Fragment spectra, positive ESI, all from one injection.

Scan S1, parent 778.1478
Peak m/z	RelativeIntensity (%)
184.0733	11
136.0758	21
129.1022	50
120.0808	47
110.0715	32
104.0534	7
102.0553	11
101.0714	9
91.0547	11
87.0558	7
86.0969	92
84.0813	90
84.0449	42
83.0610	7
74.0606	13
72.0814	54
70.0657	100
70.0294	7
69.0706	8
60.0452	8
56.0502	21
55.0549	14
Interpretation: Fragments with one fitting formula: 120.0808 C8H10N+, 110.0715 C5H8N3+, 102.0553 C4H8NO2+, 101.0714 C4H9N2O+, 91.0547 C7H7+, 87.0558 C3H7N2O+, 86.0969 C5H12N+, 84.0813 C5H10N+, 84.0449 C4H6NO+, 83.0610 C4H7N2+, 74.0606 C3H8NO+, 72.0814 C4H10N+, 70.0657 C4H8N+, 70.0294 C3H4NO+, 69.0706 C5H9+, 60.0452 C2H6NO+, 56.0502 C3H6N+, 55.0549 C4H7+. Often a marker: 120.0808 (phenylalanine immonium), 110.0715 (histidine immonium), 84.0813 (lysine or pipecolate immonium); isomers are possible. No confident formula. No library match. tR 6.0 min.

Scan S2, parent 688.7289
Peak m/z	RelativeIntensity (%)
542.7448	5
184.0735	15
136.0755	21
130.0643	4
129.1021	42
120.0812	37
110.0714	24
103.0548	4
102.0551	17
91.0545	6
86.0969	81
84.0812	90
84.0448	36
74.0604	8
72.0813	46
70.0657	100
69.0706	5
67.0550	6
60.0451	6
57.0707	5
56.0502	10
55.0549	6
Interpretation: Fragments with one fitting formula: 120.0812 C8H10N+, 110.0714 C5H8N3+, 102.0551 C4H8NO2+, 91.0545 C7H7+, 86.0969 C5H12N+, 84.0812 C5H10N+, 84.0448 C4H6NO+, 74.0604 C3H8NO+, 72.0813 C4H10N+, 70.0657 C4H8N+, 69.0706 C5H9+, 67.0550 C5H7+, 60.0451 C2H6NO+, 56.0502 C3H6N+, 55.0549 C4H7+. Often a marker: 120.0812 (phenylalanine immonium), 110.0714 (histidine immonium), 84.0812 (lysine or pipecolate immonium); isomers are possible. Tentative formulas, best first: C47H94NO+ 0.23. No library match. tR 6.0 min.

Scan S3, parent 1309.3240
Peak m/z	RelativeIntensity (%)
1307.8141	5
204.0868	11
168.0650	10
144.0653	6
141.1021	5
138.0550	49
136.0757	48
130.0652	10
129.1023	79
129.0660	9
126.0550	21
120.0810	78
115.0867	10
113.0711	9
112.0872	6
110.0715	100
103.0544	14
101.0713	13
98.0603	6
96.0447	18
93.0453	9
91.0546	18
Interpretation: Fragments with one fitting formula: 144.0653 C6H10NO3+, 130.0652 C9H8N+, 129.0660 C5H9N2O2+, 120.0810 C8H10N+, 115.0867 C5H11N2O+, 113.0711 C5H9N2O+, 112.0872 C5H10N3+, 110.0715 C5H8N3+, 103.0544 C8H7+, 101.0713 C4H9N2O+, 98.0603 C5H8NO+, 96.0447 C5H6NO+, 93.0453 C5H5N2+, 91.0546 C7H7+. Often a marker: 120.0810 (phenylalanine immonium), 110.0715 (histidine immonium), 91.0546 (benzyl or tropylium); isomers are possible. No confident formula. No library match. tR 6.0 min.

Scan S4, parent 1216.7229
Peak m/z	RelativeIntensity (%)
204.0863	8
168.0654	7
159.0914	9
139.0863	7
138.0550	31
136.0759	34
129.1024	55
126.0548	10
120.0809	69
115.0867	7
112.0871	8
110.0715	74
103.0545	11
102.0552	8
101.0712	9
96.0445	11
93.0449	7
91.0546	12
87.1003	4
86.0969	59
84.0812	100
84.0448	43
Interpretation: Fragments with one fitting formula: 159.0914 C10H11N2+, 120.0809 C8H10N+, 115.0867 C5H11N2O+, 112.0871 C5H10N3+, 110.0715 C5H8N3+, 103.0545 C8H7+, 102.0552 C4H8NO2+, 101.0712 C4H9N2O+, 93.0449 C5H5N2+, 91.0546 C7H7+, 86.0969 C5H12N+, 84.0812 C5H10N+, 84.0448 C4H6NO+. Often a marker: 120.0809 (phenylalanine immonium), 110.0715 (histidine immonium), 86.0969 (leucine or isoleucine immonium); isomers are possible. No confident formula. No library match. tR 6.1 min.

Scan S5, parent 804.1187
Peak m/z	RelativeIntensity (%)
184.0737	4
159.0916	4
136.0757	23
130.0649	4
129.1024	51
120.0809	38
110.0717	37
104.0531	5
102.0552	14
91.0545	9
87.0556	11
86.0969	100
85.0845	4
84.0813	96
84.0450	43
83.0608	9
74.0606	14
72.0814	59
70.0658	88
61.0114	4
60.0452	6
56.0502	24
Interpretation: Fragments with one fitting formula: 120.0809 C8H10N+, 102.0552 C4H8NO2+, 91.0545 C7H7+, 87.0556 C3H7N2O+, 86.0969 C5H12N+, 84.0813 C5H10N+, 84.0450 C4H6NO+, 83.0608 C4H7N2+, 74.0606 C3H8NO+, 72.0814 C4H10N+, 70.0658 C4H8N+, 60.0452 C2H6NO+, 56.0502 C3H6N+. Often a marker: 120.0809 (phenylalanine immonium), 84.0813 (lysine or pipecolate immonium), 84.0450 (glutamate or glutamine fragment); isomers are possible. No confident formula. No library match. tR 6.1 min.

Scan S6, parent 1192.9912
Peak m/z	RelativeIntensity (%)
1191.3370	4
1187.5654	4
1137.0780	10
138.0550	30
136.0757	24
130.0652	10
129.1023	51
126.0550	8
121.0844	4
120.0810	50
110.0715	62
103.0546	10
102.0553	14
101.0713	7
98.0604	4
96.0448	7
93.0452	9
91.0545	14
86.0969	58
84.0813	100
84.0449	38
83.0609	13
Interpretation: Fragments with one fitting formula: 130.0652 C9H8N+, 120.0810 C8H10N+, 110.0715 C5H8N3+, 103.0546 C8H7+, 102.0553 C4H8NO2+, 101.0713 C4H9N2O+, 96.0448 C5H6NO+, 93.0452 C5H5N2+, 91.0545 C7H7+, 86.0969 C5H12N+, 84.0813 C5H10N+, 84.0449 C4H6NO+, 83.0609 C4H7N2+. Often a marker: 120.0810 (phenylalanine immonium), 110.0715 (histidine immonium), 86.0969 (leucine or isoleucine immonium); isomers are possible. No confident formula. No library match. tR 6.1 min.

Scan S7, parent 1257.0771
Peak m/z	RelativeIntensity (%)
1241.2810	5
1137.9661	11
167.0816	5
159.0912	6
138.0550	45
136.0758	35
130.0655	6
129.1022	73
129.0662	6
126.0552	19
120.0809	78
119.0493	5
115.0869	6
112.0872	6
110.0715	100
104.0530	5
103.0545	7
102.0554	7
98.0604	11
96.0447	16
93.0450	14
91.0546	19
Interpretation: Fragments with one fitting formula: 130.0655 C9H8N+, 129.0662 C5H9N2O2+, 120.0809 C8H10N+, 115.0869 C5H11N2O+, 112.0872 C5H10N3+, 110.0715 C5H8N3+, 103.0545 C8H7+, 102.0554 C4H8NO2+, 98.0604 C5H8NO+, 96.0447 C5H6NO+, 93.0450 C5H5N2+, 91.0546 C7H7+. Often a marker: 120.0809 (phenylalanine immonium), 110.0715 (histidine immonium), 91.0546 (benzyl or tropylium); isomers are possible. No confident formula. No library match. tR 6.1 min.

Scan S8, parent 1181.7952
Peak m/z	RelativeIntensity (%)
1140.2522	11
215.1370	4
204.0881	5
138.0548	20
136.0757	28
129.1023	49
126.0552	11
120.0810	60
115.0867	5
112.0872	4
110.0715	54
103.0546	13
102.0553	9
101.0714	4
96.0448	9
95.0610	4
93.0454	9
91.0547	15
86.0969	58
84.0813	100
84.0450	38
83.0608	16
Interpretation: Fragments with one fitting formula: 120.0810 C8H10N+, 110.0715 C5H8N3+, 103.0546 C8H7+, 102.0553 C4H8NO2+, 96.0448 C5H6NO+, 93.0454 C5H5N2+, 91.0547 C7H7+, 86.0969 C5H12N+, 84.0813 C5H10N+, 84.0450 C4H6NO+, 83.0608 C4H7N2+. Often a marker: 120.0810 (phenylalanine immonium), 110.0715 (histidine immonium), 91.0547 (benzyl or tropylium); isomers are possible. No confident formula. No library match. tR 6.2 min.

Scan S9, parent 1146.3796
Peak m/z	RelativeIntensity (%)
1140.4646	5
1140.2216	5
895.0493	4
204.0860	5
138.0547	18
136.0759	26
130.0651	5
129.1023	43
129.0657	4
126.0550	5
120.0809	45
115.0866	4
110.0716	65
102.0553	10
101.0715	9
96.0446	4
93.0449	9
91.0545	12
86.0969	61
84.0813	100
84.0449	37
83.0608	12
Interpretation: Fragments with one fitting formula: 130.0651 C9H8N+, 120.0809 C8H10N+, 110.0716 C5H8N3+, 102.0553 C4H8NO2+, 101.0715 C4H9N2O+, 93.0449 C5H5N2+, 91.0545 C7H7+, 86.0969 C5H12N+, 84.0813 C5H10N+, 84.0449 C4H6NO+, 83.0608 C4H7N2+. Often a marker: 120.0809 (phenylalanine immonium), 110.0716 (histidine immonium), 86.0969 (leucine or isoleucine immonium); isomers are possible. No confident formula. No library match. tR 6.2 min.

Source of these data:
Species: Mus musculus
MS platform: Q Exactive
Preparation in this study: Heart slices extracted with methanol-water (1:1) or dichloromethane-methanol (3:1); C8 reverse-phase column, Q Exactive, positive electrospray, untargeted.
Extract: methanol-water (1:1)
Material: heart slices
Latitude and longitude as deposited: 35.19 N, 97.44 W
Method: C8 column, positive mode, Q Exactive
Data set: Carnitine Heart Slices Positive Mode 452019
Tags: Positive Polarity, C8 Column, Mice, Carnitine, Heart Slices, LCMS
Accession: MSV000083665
